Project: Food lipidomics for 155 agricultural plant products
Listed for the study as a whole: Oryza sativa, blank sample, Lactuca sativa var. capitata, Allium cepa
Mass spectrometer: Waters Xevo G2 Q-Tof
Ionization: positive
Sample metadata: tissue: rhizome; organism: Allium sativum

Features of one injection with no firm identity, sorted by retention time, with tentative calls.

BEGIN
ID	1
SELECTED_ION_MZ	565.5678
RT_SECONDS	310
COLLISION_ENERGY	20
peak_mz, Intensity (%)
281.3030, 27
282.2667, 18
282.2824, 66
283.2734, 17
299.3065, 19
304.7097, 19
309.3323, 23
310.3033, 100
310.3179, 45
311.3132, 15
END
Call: The ion is C36H73N2O2+. This scan alone may not settle the call. Some main peaks are unassigned, so the spectrum may be mixed.

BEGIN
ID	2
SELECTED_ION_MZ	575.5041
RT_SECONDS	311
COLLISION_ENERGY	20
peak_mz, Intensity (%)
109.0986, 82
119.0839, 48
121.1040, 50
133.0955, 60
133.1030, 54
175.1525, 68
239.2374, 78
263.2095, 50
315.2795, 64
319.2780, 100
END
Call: Ion formula probably C37H67O4+. This scan alone may not settle the call. Some main peaks are unassigned, so the spectrum may be mixed.

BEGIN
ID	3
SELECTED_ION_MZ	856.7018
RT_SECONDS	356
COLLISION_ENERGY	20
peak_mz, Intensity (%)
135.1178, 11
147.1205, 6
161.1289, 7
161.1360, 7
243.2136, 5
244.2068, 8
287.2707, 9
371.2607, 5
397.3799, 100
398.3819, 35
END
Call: The ion is C53H94NO7+. This scan alone may not settle the call.

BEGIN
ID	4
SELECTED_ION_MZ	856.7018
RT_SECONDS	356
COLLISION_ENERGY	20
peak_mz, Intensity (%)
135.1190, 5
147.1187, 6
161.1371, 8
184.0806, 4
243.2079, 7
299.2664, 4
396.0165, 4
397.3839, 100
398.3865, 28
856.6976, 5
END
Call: [M+NH4]+ of C53H90O7: CCCCCC=CCC=CCCCCCCCC(=O)OCC1OC(OC2CCC3(C)C(=CCC4C3CCC3(C)C(C(C)CCC(CC)C(C)C)CCC43)C2)C(O)C(O)C1O, or an isomer much like it. This scan alone may not settle the call.
Annotated peaks: m/z 184.0806 C5H14NO6+ | m/z 397.3839 C29H49+ | m/z 856.6976 precursor
Structure candidates for C53H90O7 [M+NH4]+, most likely first: CCCCCC=CCC=CCCCCCCCC(=O)OCC1OC(OC2CCC3(C)C(=CCC4C3CCC3(C)C(C(C)CCC(CC)C(C)C)CCC43)C2)C(O)C(O)C1O (26%) | something else (74%)

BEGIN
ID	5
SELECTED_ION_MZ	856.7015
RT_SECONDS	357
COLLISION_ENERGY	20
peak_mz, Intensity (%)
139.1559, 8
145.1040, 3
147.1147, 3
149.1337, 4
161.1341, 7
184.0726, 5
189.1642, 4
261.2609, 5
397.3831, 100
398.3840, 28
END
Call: Tentatively CCCCCC=CCC=CCCCCCCCC(=O)OCC1OC(OC2CCC3(C)C(=CCC4C3CCC3(C)C(C(C)CCC(CC)C(C)C)CCC43)C2)C(O)C(O)C1O or a related isomer (C53H90O7, [M+NH4]+).
Annotated peaks: m/z 189.1642 C14H21+ | m/z 397.3831 C29H49+
Structure candidates for C53H90O7 [M+NH4]+, most likely first: CCCCCC=CCC=CCCCCCCCC(=O)OCC1OC(OC2CCC3(C)C(=CCC4C3CCC3(C)C(C(C)CCC(CC)C(C)C)CCC43)C2)C(O)C(O)C1O (62%) | CCCCCC=CCC=CCCCCCCCC(=O)OC1C(O)C(CO)OC(OC2CCC3(C)C(=CCC4C3CCC3(C)C(C(C)CCC(CC)C(C)C)CCC43)C2)C1O (9%) | something else (29%)

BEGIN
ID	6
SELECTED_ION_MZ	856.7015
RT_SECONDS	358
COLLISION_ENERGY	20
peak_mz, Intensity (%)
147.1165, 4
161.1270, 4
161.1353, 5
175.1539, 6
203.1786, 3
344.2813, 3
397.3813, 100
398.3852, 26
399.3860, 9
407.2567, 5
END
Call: Tentatively CCCCCC=CCC=CCCCCCCCC(=O)OCC1OC(OC2CCC3(C)C(=CCC4C3CCC3(C)C(C(C)CCC(CC)C(C)C)CCC43)C2)C(O)C(O)C1O or a related isomer (C53H90O7, [M+NH4]+). Class: Steroids and steroid derivatives.
Annotated peaks: m/z 147.1165 C11H15+ | m/z 397.3813 C29H49+ | m/z 407.2567 C27H35O3+
Structure candidates for C53H90O7 [M+NH4]+, most likely first: CCCCCC=CCC=CCCCCCCCC(=O)OCC1OC(OC2CCC3(C)C(=CCC4C3CCC3(C)C(C(C)CCC(CC)C(C)C)CCC43)C2)C(O)C(O)C1O (62%) | CCCCCC=CCC=CCCCCCCCC(=O)OC1C(O)C(CO)OC(OC2CCC3(C)C(=CCC4C3CCC3(C)C(C(C)CCC(CC)C(C)C)CCC43)C2)C1O (9%) | something else (29%)

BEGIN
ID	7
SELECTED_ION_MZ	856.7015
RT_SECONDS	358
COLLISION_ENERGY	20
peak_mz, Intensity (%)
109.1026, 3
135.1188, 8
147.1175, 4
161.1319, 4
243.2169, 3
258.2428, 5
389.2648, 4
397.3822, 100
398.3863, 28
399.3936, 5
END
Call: [M+NH4]+ of C53H90O7: CCCCCC=CCC=CCCCCCCCC(=O)OCC1OC(OC2CCC3(C)C(=CCC4C3CCC3(C)C(C(C)CCC(CC)C(C)C)CCC43)C2)C(O)C(O)C1O, or an isomer much like it. Class: Steroids and steroid derivatives. This scan alone may not settle the call.
Annotated peaks: m/z 147.1175 C11H15+ | m/z 258.2428 C15H32NO2+ | m/z 397.3822 C29H49+
Structure candidates for C53H90O7 [M+NH4]+, most likely first: CCCCCC=CCC=CCCCCCCCC(=O)OCC1OC(OC2CCC3(C)C(=CCC4C3CCC3(C)C(C(C)CCC(CC)C(C)C)CCC43)C2)C(O)C(O)C1O (26%) | something else (74%)

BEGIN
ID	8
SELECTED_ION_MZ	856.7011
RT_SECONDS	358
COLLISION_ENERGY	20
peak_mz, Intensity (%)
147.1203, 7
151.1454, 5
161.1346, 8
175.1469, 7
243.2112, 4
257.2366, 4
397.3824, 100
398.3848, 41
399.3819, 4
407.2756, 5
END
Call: [M+NH4]+ of C53H90O7: CCCCCC=CCC=CCCCCCCCC(=O)OCC1OC(OC2CCC3(C)C(=CCC4C3CCC3(C)C(C(C)CCC(CC)C(C)C)CCC43)C2)C(O)C(O)C1O, or an isomer much like it. Class: Steroids and steroid derivatives. This scan alone may not settle the call.
Annotated peaks: m/z 175.1469 C13H19+ | m/z 397.3824 C29H49+ | m/z 407.2756 C31H35+
Structure candidates for C53H90O7 [M+NH4]+, most likely first: CCCCCC=CCC=CCCCCCCCC(=O)OCC1OC(OC2CCC3(C)C(=CCC4C3CCC3(C)C(C(C)CCC(CC)C(C)C)CCC43)C2)C(O)C(O)C1O (26%) | something else (74%)

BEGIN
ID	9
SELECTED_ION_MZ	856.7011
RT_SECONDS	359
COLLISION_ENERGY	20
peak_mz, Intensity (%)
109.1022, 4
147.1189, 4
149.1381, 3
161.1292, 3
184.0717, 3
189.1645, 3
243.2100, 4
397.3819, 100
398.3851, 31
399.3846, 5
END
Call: Tentatively CCCCCC=CCC=CCCCCCCCC(=O)OCC1OC(OC2CCC3(C)C(=CCC4C3CCC3(C)C(C(C)CCC(CC)C(C)C)CCC43)C2)C(O)C(O)C1O or a related isomer (C53H90O7, [M+NH4]+). Class: Steroids and steroid derivatives.
Annotated peaks: m/z 397.3819 C29H49+
Structure candidates for C53H90O7 [M+NH4]+, most likely first: CCCCCC=CCC=CCCCCCCCC(=O)OCC1OC(OC2CCC3(C)C(=CCC4C3CCC3(C)C(C(C)CCC(CC)C(C)C)CCC43)C2)C(O)C(O)C1O (62%) | CCCCCC=CCC=CCCCCCCCC(=O)OC1C(O)C(CO)OC(OC2CCC3(C)C(=CCC4C3CCC3(C)C(C(C)CCC(CC)C(C)C)CCC43)C2)C1O (9%) | something else (29%)

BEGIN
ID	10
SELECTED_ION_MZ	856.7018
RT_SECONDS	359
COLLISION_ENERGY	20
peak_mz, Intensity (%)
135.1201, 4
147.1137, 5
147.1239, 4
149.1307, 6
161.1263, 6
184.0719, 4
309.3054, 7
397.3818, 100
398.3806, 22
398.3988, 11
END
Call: The ion is C53H94NO7+. Class: Steroids and steroid derivatives. This scan alone may not settle the call.
Annotated peaks: m/z 397.3818 C29H49+ | m/z 398.3806 C28H48N+ | m/z 398.3988 C25H52NO2+

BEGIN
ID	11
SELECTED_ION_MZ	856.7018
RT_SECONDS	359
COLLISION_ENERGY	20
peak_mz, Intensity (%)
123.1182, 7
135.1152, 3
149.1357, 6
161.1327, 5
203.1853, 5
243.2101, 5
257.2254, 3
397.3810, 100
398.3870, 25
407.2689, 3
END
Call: Tentatively CCCCCC=CCC=CCCCCCCCC(=O)OCC1OC(OC2CCC3(C)C(=CCC4C3CCC3(C)C(C(C)CCC(CC)C(C)C)CCC43)C2)C(O)C(O)C1O or a related isomer (C53H90O7, [M+NH4]+). Class: Steroids and steroid derivatives.
Annotated peaks: m/z 161.1327 C12H17+ | m/z 243.2101 C18H27+ | m/z 397.3810 C29H49+
Structure candidates for C53H90O7 [M+NH4]+, most likely first: CCCCCC=CCC=CCCCCCCCC(=O)OCC1OC(OC2CCC3(C)C(=CCC4C3CCC3(C)C(C(C)CCC(CC)C(C)C)CCC43)C2)C(O)C(O)C1O (61%) | CCCCCC=CCC=CCCCCCCCC(=O)OC1C(O)C(CO)OC(OC2CCC3(C)C(=CCC4C3CCC3(C)C(C(C)CCC(CC)C(C)C)CCC43)C2)C1O (9%) | something else (30%)

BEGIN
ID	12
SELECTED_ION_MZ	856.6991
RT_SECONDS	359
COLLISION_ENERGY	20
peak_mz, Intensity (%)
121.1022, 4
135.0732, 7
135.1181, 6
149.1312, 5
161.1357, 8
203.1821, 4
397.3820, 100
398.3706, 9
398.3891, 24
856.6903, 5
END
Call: [M+NH4]+ of C53H90O7: CCCCCC=CCC=CCCCCCCCC(=O)OCC1OC(OC2CCC3(C)C(=CCC4C3CCC3(C)C(C(C)CCC(CC)C(C)C)CCC43)C2)C(O)C(O)C1O, or an isomer much like it. Class: Steroids and steroid derivatives. This scan alone may not settle the call.
Annotated peaks: m/z 121.1022 C9H13+ | m/z 397.3820 C29H49+ | m/z 398.3891 C29H50+•
Structure candidates for C53H90O7 [M+NH4]+, most likely first: CCCCCC=CCC=CCCCCCCCC(=O)OCC1OC(OC2CCC3(C)C(=CCC4C3CCC3(C)C(C(C)CCC(CC)C(C)C)CCC43)C2)C(O)C(O)C1O (26%) | something else (74%)

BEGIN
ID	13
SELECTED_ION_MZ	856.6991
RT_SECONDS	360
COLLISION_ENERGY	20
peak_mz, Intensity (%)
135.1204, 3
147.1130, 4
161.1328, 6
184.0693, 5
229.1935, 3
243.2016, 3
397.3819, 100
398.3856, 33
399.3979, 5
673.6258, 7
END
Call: Tentatively CCCCCC=CCC=CCCCCCCCC(=O)OCC1OC(OC2CCC3(C)C(=CCC4C3CCC3(C)C(C(C)CCC(CC)C(C)C)CCC43)C2)C(O)C(O)C1O or a related isomer (C53H90O7, [M+NH4]+). Class: Steroids and steroid derivatives. This scan alone may not settle the call.
Annotated peaks: m/z 161.1328 C12H17+ | m/z 397.3819 C29H49+ | m/z 399.3979 C29H51+ | m/z 673.6258 C48H81O+
Structure candidates for C53H90O7 [M+NH4]+, most likely first: CCCCCC=CCC=CCCCCCCCC(=O)OCC1OC(OC2CCC3(C)C(=CCC4C3CCC3(C)C(C(C)CCC(CC)C(C)C)CCC43)C2)C(O)C(O)C1O (55%) | CCCCCCC=CCC=CCCCCCCCC(=O)OCC1OC(OC2CCC3(C)C(=CCC4C3CCC3(C)C(C(C)CCC(C)C(C)C)CCC43)C2)C(O)C(O)C1O (5%) | C=C(C)C(CC)CCC(C)C1CCC2C3CC=C4CC(OC5OC(CO)C(O)C(OC(=O)CCCCCCCC=CCCCCCCCC)C5O)CCC4(C)C3CCC12C (in silico) (3%) | something else (37%)

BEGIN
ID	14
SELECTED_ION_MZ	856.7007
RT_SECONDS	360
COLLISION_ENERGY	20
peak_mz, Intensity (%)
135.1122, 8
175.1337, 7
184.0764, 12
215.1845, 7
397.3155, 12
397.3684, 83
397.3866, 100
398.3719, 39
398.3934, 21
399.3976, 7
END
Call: The ion is C53H94NO7+. This scan alone may not settle the call.

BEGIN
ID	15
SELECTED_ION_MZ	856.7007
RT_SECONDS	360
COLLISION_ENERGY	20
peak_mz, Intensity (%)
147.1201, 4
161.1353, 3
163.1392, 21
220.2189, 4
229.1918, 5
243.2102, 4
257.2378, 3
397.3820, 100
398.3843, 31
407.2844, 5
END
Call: [M+NH4]+ of C53H90O7: CCCCCC=CCC=CCCCCCCCC(=O)OCC1OC(OC2CCC3(C)C(=CCC4C3CCC3(C)C(C(C)CCC(CC)C(C)C)CCC43)C2)C(O)C(O)C1O, or an isomer much like it. Class: Steroids and steroid derivatives. This scan alone may not settle the call.
Annotated peaks: m/z 397.3820 C29H49+
Structure candidates for C53H90O7 [M+NH4]+, most likely first: CCCCCC=CCC=CCCCCCCCC(=O)OCC1OC(OC2CCC3(C)C(=CCC4C3CCC3(C)C(C(C)CCC(CC)C(C)C)CCC43)C2)C(O)C(O)C1O (26%) | something else (74%)

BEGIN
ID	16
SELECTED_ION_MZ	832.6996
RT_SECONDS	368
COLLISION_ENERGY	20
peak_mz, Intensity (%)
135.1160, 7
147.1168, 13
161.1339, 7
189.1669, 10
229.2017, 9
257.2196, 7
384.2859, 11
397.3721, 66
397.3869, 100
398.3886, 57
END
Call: The ion is C51H94NO7+. Class: Steroids and steroid derivatives.
Annotated peaks: m/z 135.1160 C10H15+ | m/z 147.1168 C11H15+ | m/z 397.3721 C28H47N+• | m/z 398.3886 C29H50+•

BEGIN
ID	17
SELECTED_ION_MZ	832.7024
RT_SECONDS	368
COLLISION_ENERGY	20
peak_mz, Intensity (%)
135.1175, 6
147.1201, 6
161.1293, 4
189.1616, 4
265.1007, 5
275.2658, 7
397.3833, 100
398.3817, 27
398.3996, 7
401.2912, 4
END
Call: Tentatively Sitoindoside I, CCCCCCCCCCCCCCCC(=O)OCC1OC(OC2CCC3(C)C(=CCC4C3CCC3(C)C(C(C)CCC(CC)C(C)C)CCC43)C2)C(O)C(O)C1O or a related isomer (C51H90O7, [M+NH4]+). Class: Steroids and steroid derivatives.
Annotated peaks: m/z 135.1175 C10H15+ | m/z 397.3833 C29H49+ | m/z 398.3996 C25H52NO2+ | m/z 401.2912 C22H41O6+
Structure candidates for C51H90O7 [M+NH4]+, most likely first: Sitoindoside I, CCCCCCCCCCCCCCCC(=O)OCC1OC(OC2CCC3(C)C(=CCC4C3CCC3(C)C(C(C)CCC(CC)C(C)C)CCC43)C2)C(O)C(O)C1O (69%) | something else (31%)

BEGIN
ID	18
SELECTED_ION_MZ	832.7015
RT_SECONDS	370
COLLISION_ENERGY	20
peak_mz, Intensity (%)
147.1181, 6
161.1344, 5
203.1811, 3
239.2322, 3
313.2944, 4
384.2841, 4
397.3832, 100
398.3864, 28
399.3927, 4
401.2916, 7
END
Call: [M+NH4]+ of C51H90O7; probably Sitoindoside I, CCCCCCCCCCCCCCCC(=O)OCC1OC(OC2CCC3(C)C(=CCC4C3CCC3(C)C(C(C)CCC(CC)C(C)C)CCC43)C2)C(O)C(O)C1O or a near isomer. Class: Steroids and steroid derivatives. This scan alone may not settle the call.
Annotated peaks: m/z 397.3832 C29H49+ | m/z 401.2916 C22H41O6+
Structure candidates for C51H90O7 [M+NH4]+, most likely first: Sitoindoside I, CCCCCCCCCCCCCCCC(=O)OCC1OC(OC2CCC3(C)C(=CCC4C3CCC3(C)C(C(C)CCC(CC)C(C)C)CCC43)C2)C(O)C(O)C1O (75%) | CCCCCCCCCCCCCCCC(=O)OCC1OC(O)C(O)C(OC2CCC3(C)C(=CCC4C3CCC3(C)C(C(C)CCC(CC)C(C)C)CCC43)C2)C1O (5%) | something else (20%)

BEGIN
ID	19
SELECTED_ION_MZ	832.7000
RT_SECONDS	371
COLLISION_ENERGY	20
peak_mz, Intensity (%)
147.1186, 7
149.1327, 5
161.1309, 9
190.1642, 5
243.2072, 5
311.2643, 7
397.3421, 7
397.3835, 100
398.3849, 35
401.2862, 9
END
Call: [M+NH4]+ of C51H90O7; probably Sitoindoside I, CCCCCCCCCCCCCCCC(=O)OCC1OC(OC2CCC3(C)C(=CCC4C3CCC3(C)C(C(C)CCC(CC)C(C)C)CCC43)C2)C(O)C(O)C1O or a near isomer. Class: Steroids and steroid derivatives. This scan alone may not settle the call.
Annotated peaks: m/z 149.1327 C11H17+ | m/z 397.3835 C29H49+ | m/z 401.2862 C29H37O+
Structure candidates for C51H90O7 [M+NH4]+, most likely first: Sitoindoside I, CCCCCCCCCCCCCCCC(=O)OCC1OC(OC2CCC3(C)C(=CCC4C3CCC3(C)C(C(C)CCC(CC)C(C)C)CCC43)C2)C(O)C(O)C1O (35%) | CCC(CCC(C)C1CCC2C3CC=C4CC(OC5OC(COC(=O)CCCCCCCCCCCCC(C)C)C(O)C(O)C5O)CCC4(C)C3CCC12C)C(C)C (8%) | CCCCCCCCCCCCCCCC(=O)OC1C(OC2CCC3(C)C(=CCC4C3CCC3(C)C(C(C)CCC(CC)C(C)C)CCC43)C2)OC(CO)C(O)C1O (6%) | CCCCCCCCCCCCC(C)CCC(=O)OCC1OC(OC2CCC3(C)C(=CCC4C3CCC3(C)C(C(C)CCC(C)C(C)C)CCC43)C2)C(O)C(O)C1O (5%) | CCCCCCCCCCCCCCCC(=O)OC1C(CO)OC(OC2CCC3(C)C(=CCC4C3CCC3(C)C(C(C)CCC(CC)C(C)C)CCC43)C2)C(O)C1O (4%) | something else (42%)

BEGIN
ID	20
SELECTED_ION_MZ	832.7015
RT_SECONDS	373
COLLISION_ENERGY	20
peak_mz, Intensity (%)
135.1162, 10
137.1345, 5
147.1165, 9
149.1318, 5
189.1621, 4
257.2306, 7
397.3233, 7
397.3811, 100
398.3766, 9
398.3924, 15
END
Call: [M+NH4]+ of C51H90O7; probably Sitoindoside I, CCCCCCCCCCCCCCCC(=O)OCC1OC(OC2CCC3(C)C(=CCC4C3CCC3(C)C(C(C)CCC(CC)C(C)C)CCC43)C2)C(O)C(O)C1O or a near isomer. Class: Steroids and steroid derivatives.
Annotated peaks: m/z 135.1162 C10H15+ | m/z 147.1165 C11H15+ | m/z 149.1318 C11H17+ | m/z 397.3811 C29H49+ | m/z 398.3766 C28H48N+ | m/z 398.3924 C29H50+•
Structure candidates for C51H90O7 [M+NH4]+, most likely first: Sitoindoside I, CCCCCCCCCCCCCCCC(=O)OCC1OC(OC2CCC3(C)C(=CCC4C3CCC3(C)C(C(C)CCC(CC)C(C)C)CCC43)C2)C(O)C(O)C1O (80%) | something else (20%)

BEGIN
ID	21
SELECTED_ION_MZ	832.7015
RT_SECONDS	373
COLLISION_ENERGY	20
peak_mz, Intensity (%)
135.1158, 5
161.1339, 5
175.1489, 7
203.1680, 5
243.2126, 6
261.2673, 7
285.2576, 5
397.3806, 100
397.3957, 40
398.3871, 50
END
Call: [M+NH4]+ of C51H90O7; probably Sitoindoside I, CCCCCCCCCCCCCCCC(=O)OCC1OC(OC2CCC3(C)C(=CCC4C3CCC3(C)C(C(C)CCC(CC)C(C)C)CCC43)C2)C(O)C(O)C1O or a near isomer. Class: Steroids and steroid derivatives.
Annotated peaks: m/z 135.1158 C10H15+ | m/z 175.1489 C13H19+ | m/z 243.2126 C18H27+ | m/z 285.2576 C21H33+ | m/z 397.3806 C29H49+
Structure candidates for C51H90O7 [M+NH4]+, most likely first: Sitoindoside I, CCCCCCCCCCCCCCCC(=O)OCC1OC(OC2CCC3(C)C(=CCC4C3CCC3(C)C(C(C)CCC(CC)C(C)C)CCC43)C2)C(O)C(O)C1O (12%) | CCCCCCCCCCCCCCCC(=O)OC1C(OC2CCC3(C)C(=CCC4C3CCC3(C)C(C(C)CCC(CC)C(C)C)CCC43)C2)OC(CO)C(O)C1O (8%) | CCC(CCC(C)C1CCC2C3CC=C4CC(OC5OC(COC(=O)CCCCCCCCCCCCC(C)C)C(O)C(O)C5O)CCC4(C)C3CCC12C)C(C)C (6%) | CCCCCCCCCCCCCCCC(=O)OC1C(O)C(CO)OC(OC2CCC3(C)C(=CCC4C3CCC3(C)C(C(C)CCC(CC)C(C)C)CCC43)C2)C1O (5%) | CCCCCCCCCCCCCCCC(=O)OC1C(OC2CCC3(C)C(=CCC4C3C(C)CC3(C)C(CCCC(CC)C(C)C)CCC43)C2)OC(CO)C(O)C1O (in silico) (3%) | something else (66%)

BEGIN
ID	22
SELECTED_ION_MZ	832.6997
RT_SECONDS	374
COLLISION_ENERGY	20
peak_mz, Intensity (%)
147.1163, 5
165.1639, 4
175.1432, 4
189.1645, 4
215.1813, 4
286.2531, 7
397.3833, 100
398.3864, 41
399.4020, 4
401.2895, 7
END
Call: [M+NH4]+ of C51H90O7; probably Sitoindoside I, CCCCCCCCCCCCCCCC(=O)OCC1OC(OC2CCC3(C)C(=CCC4C3CCC3(C)C(C(C)CCC(CC)C(C)C)CCC43)C2)C(O)C(O)C1O or a near isomer. Class: Steroids and steroid derivatives. This scan alone may not settle the call.
Annotated peaks: m/z 147.1163 C11H15+ | m/z 165.1639 C12H21+ | m/z 189.1645 C14H21+ | m/z 286.2531 C20H32N+ | m/z 397.3833 C29H49+ | m/z 401.2895 C22H41O6+
Structure candidates for C51H90O7 [M+NH4]+, most likely first: Sitoindoside I, CCCCCCCCCCCCCCCC(=O)OCC1OC(OC2CCC3(C)C(=CCC4C3CCC3(C)C(C(C)CCC(CC)C(C)C)CCC43)C2)C(O)C(O)C1O (37%) | CCCCCCCCCCCCCCCC(=O)OC1C(OC2CCC3(C)C(=CCC4C3CCC3(C)C(C(C)CCC(CC)C(C)C)CCC43)C2)OC(CO)C(O)C1O (8%) | CCC(CCC(C)C1CCC2C3CC=C4CC(OC5OC(COC(=O)CCCCCCCCCCCCC(C)C)C(O)C(O)C5O)CCC4(C)C3CCC12C)C(C)C (6%) | CCCCCCCCCCCCCCCC(=O)OC1C(O)C(CO)OC(OC2CCC3(C)C(=CCC4C3CCC3(C)C(C(C)CCC(CC)C(C)C)CCC43)C2)C1O (5%) | CCCCCCCCCCCCCCCC(=O)OC1C(OC2CCC3(C)C(=CCC4C3C(C)CC3(C)C(CCCC(CC)C(C)C)CCC43)C2)OC(CO)C(O)C1O (in silico) (3%) | something else (41%)

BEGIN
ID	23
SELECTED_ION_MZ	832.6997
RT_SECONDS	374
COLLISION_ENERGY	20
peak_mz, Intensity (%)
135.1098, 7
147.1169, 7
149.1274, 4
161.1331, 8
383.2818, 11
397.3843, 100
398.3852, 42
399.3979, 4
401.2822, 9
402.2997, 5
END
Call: [M+NH4]+ of C51H90O7; probably Sitoindoside I, CCCCCCCCCCCCCCCC(=O)OCC1OC(OC2CCC3(C)C(=CCC4C3CCC3(C)C(C(C)CCC(CC)C(C)C)CCC43)C2)C(O)C(O)C1O or a near isomer. Class: Steroids and steroid derivatives.
Annotated peaks: m/z 147.1169 C11H15+ | m/z 161.1331 C12H17+ | m/z 397.3843 C29H49+ | m/z 399.3979 C29H51+ | m/z 401.2822 C29H37O+ | m/z 402.2997 C25H40NO3+
Structure candidates for C51H90O7 [M+NH4]+, most likely first: Sitoindoside I, CCCCCCCCCCCCCCCC(=O)OCC1OC(OC2CCC3(C)C(=CCC4C3CCC3(C)C(C(C)CCC(CC)C(C)C)CCC43)C2)C(O)C(O)C1O (41%) | CCCCCCCCCCCCCCCC(=O)OC1C(OC2CCC3(C)C(=CCC4C3CCC3(C)C(C(C)CCC(CC)C(C)C)CCC43)C2)OC(CO)C(O)C1O (9%) | CCC(CCC(C)C1CCC2C3CC=C4CC(OC5OC(COC(=O)CCCCCCCCCCCCC(C)C)C(O)C(O)C5O)CCC4(C)C3CCC12C)C(C)C (6%) | CCCCCCCCCCCCCCCC(=O)OC1C(O)C(CO)OC(OC2CCC3(C)C(=CCC4C3CCC3(C)C(C(C)CCC(CC)C(C)C)CCC43)C2)C1O (6%) | CCCCCCCCCCCCCCCC(=O)OC1C(OC2CCC3(C)C(=CCC4C3C(C)CC3(C)C(CCCC(CC)C(C)C)CCC43)C2)OC(CO)C(O)C1O (in silico) (3%) | something else (35%)

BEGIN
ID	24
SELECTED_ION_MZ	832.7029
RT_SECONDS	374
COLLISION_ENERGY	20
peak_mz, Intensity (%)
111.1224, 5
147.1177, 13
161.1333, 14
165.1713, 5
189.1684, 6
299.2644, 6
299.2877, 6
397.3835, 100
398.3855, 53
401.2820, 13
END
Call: Tentatively Sitoindoside I, CCCCCCCCCCCCCCCC(=O)OCC1OC(OC2CCC3(C)C(=CCC4C3CCC3(C)C(C(C)CCC(CC)C(C)C)CCC43)C2)C(O)C(O)C1O or a related isomer (C51H90O7, [M+NH4]+).
Annotated peaks: m/z 147.1177 C11H15+ | m/z 161.1333 C12H17+ | m/z 397.3835 C29H49+ | m/z 401.2820 C29H37O+
Structure candidates for C51H90O7 [M+NH4]+, most likely first: Sitoindoside I, CCCCCCCCCCCCCCCC(=O)OCC1OC(OC2CCC3(C)C(=CCC4C3CCC3(C)C(C(C)CCC(CC)C(C)C)CCC43)C2)C(O)C(O)C1O (62%) | CCCCCCCCCCCCCCCC(=O)OC1C(OC2CCC3(C)C(=CCC4C3CCC3(C)C(C(C)CCC(CC)C(C)C)CCC43)C2)OC(CO)C(O)C1O (6%) | CCCCCCCCCCCCCCCC(=O)OC1C(CO)OC(OC2CCC3(C)C(=CCC4C3CCC3(C)C(C(C)CCC(CC)C(C)C)CCC43)C2)C(O)C1O (5%) | CCC(CCC(C)C1CCC2C3CC=C4CC(OC5OC(COC(=O)CCCCCCCCCCCCC(C)C)C(O)C(O)C5O)CCC4(C)C3CCC12C)C(C)C (5%) | something else (22%)

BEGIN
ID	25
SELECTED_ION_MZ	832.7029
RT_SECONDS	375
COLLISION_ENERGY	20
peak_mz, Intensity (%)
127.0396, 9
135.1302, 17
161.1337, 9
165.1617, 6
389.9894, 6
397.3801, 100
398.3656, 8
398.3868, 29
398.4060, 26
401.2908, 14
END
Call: [M+NH4]+ of C51H90O7; probably Sitoindoside I, CCCCCCCCCCCCCCCC(=O)OCC1OC(OC2CCC3(C)C(=CCC4C3CCC3(C)C(C(C)CCC(CC)C(C)C)CCC43)C2)C(O)C(O)C1O or a near isomer. Class: Steroids and steroid derivatives.
Annotated peaks: m/z 127.0396 C6H7O3+ | m/z 161.1337 C12H17+ | m/z 397.3801 C29H49+ | m/z 398.3656 C24H48NO3+ | m/z 401.2908 C22H41O6+
Structure candidates for C51H90O7 [M+NH4]+, most likely first: Sitoindoside I, CCCCCCCCCCCCCCCC(=O)OCC1OC(OC2CCC3(C)C(=CCC4C3CCC3(C)C(C(C)CCC(CC)C(C)C)CCC43)C2)C(O)C(O)C1O (20%) | CCCCCCCCCCCCCCCC(=O)OC1C(OC2CCC3(C)C(=CCC4C3CCC3(C)C(C(C)CCC(CC)C(C)C)CCC43)C2)OC(CO)C(O)C1O (10%) | CCC(CCC(C)C1CCC2C3CC=C4CC(OC5OC(COC(=O)CCCCCCCCCCCCC(C)C)C(O)C(O)C5O)CCC4(C)C3CCC12C)C(C)C (9%) | CCCCCCCCCCCCCCCC(=O)OC1C(O)C(CO)OC(OC2CCC3(C)C(=CCC4C3CCC3(C)C(C(C)CCC(CC)C(C)C)CCC43)C2)C1O (5%) | something else (56%)

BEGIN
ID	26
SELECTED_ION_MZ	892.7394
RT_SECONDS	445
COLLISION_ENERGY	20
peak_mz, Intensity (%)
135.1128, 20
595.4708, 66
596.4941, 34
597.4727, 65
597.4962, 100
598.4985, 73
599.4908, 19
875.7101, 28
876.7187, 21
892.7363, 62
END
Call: The ion is C57H98NO6+. Class: Glycerolipids. This scan alone may not settle the call.
Annotated peaks: m/z 595.4708 C39H63O4+ | m/z 597.4727 C38H63NO4+• | m/z 598.4985 C39H66O4+• | m/z 599.4908 C38H65NO4+• | m/z 875.7101 C57H95O6+ | m/z 876.7187 C57H96O6+• | m/z 892.7363 precursor

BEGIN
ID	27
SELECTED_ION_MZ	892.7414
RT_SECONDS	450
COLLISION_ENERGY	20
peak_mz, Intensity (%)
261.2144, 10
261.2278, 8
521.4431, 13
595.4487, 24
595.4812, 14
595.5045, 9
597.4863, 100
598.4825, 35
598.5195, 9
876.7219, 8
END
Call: Ion formula probably C57H98NO6+. Class: Glycerolipids.
Annotated peaks: m/z 521.4431 C32H59NO4+• | m/z 595.4812 C35H65NO6+• | m/z 595.5045 C40H67O3+ | m/z 597.4863 C39H65O4+ | m/z 598.4825 C38H64NO4+ | m/z 598.5195 C39H68NO3+

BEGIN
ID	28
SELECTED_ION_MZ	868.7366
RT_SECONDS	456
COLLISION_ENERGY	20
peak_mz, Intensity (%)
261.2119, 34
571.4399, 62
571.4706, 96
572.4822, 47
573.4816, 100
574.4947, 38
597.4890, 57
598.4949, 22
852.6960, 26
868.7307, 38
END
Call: The ion is C55H98NO6+.
Annotated peaks: m/z 571.4399 C36H59O5+ | m/z 571.4706 C37H63O4+ | m/z 572.4822 C37H64O4+• | m/z 574.4947 C37H66O4+• | m/z 597.4890 C39H65O4+ | m/z 868.7307 precursor

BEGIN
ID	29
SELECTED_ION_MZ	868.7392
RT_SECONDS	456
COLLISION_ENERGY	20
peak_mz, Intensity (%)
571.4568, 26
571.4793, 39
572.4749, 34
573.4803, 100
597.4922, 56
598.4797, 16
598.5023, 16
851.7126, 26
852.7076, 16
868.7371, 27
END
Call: The ion is C55H98NO6+. Class: Glycerolipids.
Annotated peaks: m/z 571.4568 C36H61NO4+• | m/z 597.4922 C39H65O4+ | m/z 598.4797 C38H64NO4+ | m/z 598.5023 C35H68NO6+ | m/z 851.7126 C55H95O6+ | m/z 852.7076 C54H94NO6+ | m/z 868.7371 precursor

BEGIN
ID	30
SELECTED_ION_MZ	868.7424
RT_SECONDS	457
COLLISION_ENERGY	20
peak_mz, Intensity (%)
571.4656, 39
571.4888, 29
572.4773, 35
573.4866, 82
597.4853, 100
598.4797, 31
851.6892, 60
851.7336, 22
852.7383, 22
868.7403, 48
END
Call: Ion formula probably C55H98NO6+. Class: Glycerolipids.
Annotated peaks: m/z 572.4773 C37H64O4+• | m/z 573.4866 C37H65O4+ | m/z 597.4853 C39H65O4+ | m/z 598.4797 C38H64NO4+ | m/z 851.7336 C55H97NO5+• | m/z 868.7403 precursor

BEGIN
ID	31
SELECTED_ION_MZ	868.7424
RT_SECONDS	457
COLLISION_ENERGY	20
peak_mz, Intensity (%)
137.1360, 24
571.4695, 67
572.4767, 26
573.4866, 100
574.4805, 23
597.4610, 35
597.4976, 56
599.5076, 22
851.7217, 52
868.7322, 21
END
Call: Ion formula probably C55H98NO6+.
Annotated peaks: m/z 571.4695 C37H63O4+ | m/z 572.4767 C37H64O4+• | m/z 573.4866 C37H65O4+ | m/z 574.4805 C36H64NO4+ | m/z 599.5076 C39H67O4+ | m/z 868.7322 precursor

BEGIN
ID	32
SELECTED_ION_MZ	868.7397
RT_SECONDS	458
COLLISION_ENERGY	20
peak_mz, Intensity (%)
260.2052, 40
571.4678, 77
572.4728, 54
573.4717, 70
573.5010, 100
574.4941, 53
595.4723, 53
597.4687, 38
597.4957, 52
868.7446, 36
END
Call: Ion formula probably C55H98NO6+. Class: Glycerolipids.
Annotated peaks: m/z 571.4678 C37H63O4+ | m/z 573.4717 C36H63NO4+• | m/z 574.4941 C37H66O4+• | m/z 595.4723 C39H63O4+ | m/z 868.7446 precursor

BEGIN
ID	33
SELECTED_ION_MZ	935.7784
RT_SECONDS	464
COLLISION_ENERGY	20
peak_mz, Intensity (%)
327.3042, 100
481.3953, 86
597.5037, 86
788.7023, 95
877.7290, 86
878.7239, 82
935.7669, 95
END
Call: Ion formula probably C59H103N2O6+. Another ion of the same compound would help confirm this.
Annotated peaks: m/z 327.3042 C24H39+ | m/z 788.7023 C57H90N+ | m/z 877.7290 C57H97O6+ | m/z 878.7239 C56H96NO6+

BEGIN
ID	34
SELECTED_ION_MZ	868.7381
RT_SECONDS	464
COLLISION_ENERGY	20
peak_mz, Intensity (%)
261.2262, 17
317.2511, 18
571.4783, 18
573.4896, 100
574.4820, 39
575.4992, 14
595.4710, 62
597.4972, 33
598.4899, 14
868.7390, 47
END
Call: The ion is C55H98NO6+. Class: Glycerolipids. This scan alone may not settle the call.
Annotated peaks: m/z 573.4896 C37H65O4+ | m/z 574.4820 C36H64NO4+ | m/z 575.4992 C37H67O4+ | m/z 595.4710 C39H63O4+ | m/z 868.7390 precursor
